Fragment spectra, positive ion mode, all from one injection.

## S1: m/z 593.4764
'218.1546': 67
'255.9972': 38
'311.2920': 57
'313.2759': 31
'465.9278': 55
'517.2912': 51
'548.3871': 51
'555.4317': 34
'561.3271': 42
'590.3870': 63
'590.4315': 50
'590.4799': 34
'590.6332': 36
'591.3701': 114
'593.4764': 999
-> Best ion formula, uncertain: C36H65O6+. A better scan would help confirm this. tR 10.3 min.

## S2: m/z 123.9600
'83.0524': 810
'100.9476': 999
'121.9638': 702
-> Reads as inorganic or metal-containing ion. A better scan would help confirm this. tR 10.3 min.

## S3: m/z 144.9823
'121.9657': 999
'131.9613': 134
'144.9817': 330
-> Reads as inorganic or metal-containing ion. tR 10.3 min.

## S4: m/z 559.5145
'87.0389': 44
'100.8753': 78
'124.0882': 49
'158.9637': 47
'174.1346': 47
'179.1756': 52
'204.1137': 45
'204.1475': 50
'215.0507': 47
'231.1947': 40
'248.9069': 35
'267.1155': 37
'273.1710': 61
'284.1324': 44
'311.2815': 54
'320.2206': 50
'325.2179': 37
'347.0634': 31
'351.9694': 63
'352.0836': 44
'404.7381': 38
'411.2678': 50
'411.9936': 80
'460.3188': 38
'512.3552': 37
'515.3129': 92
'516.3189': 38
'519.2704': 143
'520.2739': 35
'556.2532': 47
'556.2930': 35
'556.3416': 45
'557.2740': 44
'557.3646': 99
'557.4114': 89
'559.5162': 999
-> Best ion formula, uncertain: C34H68N2NaO2+. Another ion of the same compound would help confirm this. tR 10.4 min.

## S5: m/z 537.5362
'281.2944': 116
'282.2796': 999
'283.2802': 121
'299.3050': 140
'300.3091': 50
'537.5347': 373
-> Likely formula C34H68N2O2 ([M+H]+, ion C34H69N2O2+). A better scan would help confirm this. tR 10.5 min.
Chance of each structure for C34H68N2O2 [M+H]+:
45% N-[2-(hexadecanoylamino)ethyl]hexadecanamide, CCCCCCCCCCCCCCCC(=O)NCCNC(=O)CCCCCCCCCCCCCCC
55% not listed

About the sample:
Source: Homo sapiens
Instrument: maXis impact HD
Material: stool (fecal swab)
Method: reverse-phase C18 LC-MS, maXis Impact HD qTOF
Extract: 90% ethanol-water
Title: American Gut Phase 1 - Metabolomics
